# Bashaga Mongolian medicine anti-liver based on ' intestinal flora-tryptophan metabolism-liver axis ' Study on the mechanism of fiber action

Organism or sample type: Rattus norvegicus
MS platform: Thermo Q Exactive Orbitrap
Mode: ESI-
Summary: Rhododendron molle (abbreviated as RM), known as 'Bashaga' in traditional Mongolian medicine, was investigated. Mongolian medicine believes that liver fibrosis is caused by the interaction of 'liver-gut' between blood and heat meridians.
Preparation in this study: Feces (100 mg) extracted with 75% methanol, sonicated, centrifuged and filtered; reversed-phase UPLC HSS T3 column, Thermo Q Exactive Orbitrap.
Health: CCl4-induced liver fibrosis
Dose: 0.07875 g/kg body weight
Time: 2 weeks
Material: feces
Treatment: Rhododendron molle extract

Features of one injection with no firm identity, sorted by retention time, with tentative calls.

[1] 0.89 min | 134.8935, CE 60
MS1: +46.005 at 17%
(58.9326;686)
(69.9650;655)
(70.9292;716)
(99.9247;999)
Reads as inorganic or metal-containing ion. Estimated probability 0.65.

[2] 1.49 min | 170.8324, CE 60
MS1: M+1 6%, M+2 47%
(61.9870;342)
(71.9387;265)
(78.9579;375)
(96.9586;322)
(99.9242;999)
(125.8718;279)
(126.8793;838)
Reads as inorganic or metal-containing ion. Estimated probability 0.65.

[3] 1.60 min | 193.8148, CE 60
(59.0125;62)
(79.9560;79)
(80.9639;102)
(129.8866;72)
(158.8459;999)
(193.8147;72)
Reads as inorganic or metal-containing ion. Estimated probability 0.65.

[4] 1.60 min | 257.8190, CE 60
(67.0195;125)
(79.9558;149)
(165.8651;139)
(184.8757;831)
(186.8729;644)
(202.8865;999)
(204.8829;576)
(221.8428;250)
Reads as inorganic or metal-containing ion. Estimated probability 0.80.

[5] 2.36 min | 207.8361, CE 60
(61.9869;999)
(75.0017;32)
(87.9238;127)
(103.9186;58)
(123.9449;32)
Reads as inorganic or metal-containing ion. Estimated probability 0.80. The spectrum may be mixed.

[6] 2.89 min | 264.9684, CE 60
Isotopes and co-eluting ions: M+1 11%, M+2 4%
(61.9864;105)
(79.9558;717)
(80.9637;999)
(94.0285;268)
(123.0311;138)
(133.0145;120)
Reads as inorganic or metal-containing ion. Estimated probability 0.65.

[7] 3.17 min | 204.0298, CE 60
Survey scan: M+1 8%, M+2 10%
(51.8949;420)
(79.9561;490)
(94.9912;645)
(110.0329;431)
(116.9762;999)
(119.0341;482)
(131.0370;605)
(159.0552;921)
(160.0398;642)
Ion formula probably C10H6NO4-. A better scan would help confirm this. Some main peaks are unassigned, so the spectrum may be mixed.

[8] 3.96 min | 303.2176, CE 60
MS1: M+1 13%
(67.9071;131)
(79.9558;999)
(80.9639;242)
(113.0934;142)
Ion formula probably C16H31O5-. Some main peaks are unassigned, so the spectrum may be mixed.

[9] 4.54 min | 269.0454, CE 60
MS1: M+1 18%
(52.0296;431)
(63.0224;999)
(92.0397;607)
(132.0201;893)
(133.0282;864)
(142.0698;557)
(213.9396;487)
Ion formula probably C15H9O5-. Some main peaks are unassigned, so the spectrum may be mixed.

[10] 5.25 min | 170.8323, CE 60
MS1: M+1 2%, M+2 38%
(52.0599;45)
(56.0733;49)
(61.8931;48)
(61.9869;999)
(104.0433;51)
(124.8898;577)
Reads as inorganic or metal-containing ion. Estimated probability 0.65.

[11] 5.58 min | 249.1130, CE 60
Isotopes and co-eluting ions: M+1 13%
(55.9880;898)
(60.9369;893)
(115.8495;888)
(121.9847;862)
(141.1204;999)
Ion formula probably C14H17O4-. Some main peaks are unassigned, so the spectrum may be mixed.

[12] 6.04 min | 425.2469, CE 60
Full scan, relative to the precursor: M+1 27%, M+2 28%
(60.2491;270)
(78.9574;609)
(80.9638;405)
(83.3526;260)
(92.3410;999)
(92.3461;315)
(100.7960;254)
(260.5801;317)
Ion formula probably C24H38ClO4-. This ion alone may not settle the call. Some main peaks are unassigned, so the spectrum may be mixed.

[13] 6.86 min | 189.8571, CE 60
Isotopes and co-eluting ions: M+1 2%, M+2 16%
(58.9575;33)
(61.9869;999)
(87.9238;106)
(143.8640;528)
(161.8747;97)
Reads as inorganic or metal-containing ion. Estimated probability 0.80.

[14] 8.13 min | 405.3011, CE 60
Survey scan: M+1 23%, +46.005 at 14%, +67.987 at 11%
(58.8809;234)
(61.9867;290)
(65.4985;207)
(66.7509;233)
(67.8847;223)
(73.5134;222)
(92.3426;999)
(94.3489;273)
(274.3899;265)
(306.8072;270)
Ion formula probably C25H41O4-. Some main peaks are unassigned, so the spectrum may be mixed.

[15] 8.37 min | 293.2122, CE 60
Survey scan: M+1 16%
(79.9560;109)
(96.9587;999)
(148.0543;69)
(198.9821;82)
Ion formula probably C18H29O3-. Some main peaks are unassigned, so the spectrum may be mixed.

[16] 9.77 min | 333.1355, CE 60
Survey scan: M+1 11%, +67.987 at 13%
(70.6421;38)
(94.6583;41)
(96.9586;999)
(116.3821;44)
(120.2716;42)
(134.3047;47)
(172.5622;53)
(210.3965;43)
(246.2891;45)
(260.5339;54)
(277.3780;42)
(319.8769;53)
Ion formula probably C13H26NaO6S-. This ion alone may not settle the call. Some main peaks are unassigned, so the spectrum may be mixed.

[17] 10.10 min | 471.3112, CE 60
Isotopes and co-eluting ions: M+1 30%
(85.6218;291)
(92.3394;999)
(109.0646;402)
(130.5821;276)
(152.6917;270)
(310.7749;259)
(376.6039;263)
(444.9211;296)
Ion formula probably C29H43O5-. Some main peaks are unassigned, so the spectrum may be mixed.

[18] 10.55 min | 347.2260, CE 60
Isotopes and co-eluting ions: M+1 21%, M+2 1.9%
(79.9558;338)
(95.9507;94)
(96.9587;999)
Ion formula probably C18H35O4S-. This ion alone may not settle the call.

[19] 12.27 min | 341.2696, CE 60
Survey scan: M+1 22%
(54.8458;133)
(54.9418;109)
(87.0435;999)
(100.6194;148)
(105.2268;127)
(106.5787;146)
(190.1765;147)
Ion formula C20H37O4-; adduct and structure open. Some main peaks are unassigned, so the spectrum may be mixed.

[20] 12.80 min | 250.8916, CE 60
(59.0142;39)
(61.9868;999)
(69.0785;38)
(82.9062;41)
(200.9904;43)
Reads as inorganic or metal-containing ion. Estimated probability 0.65.
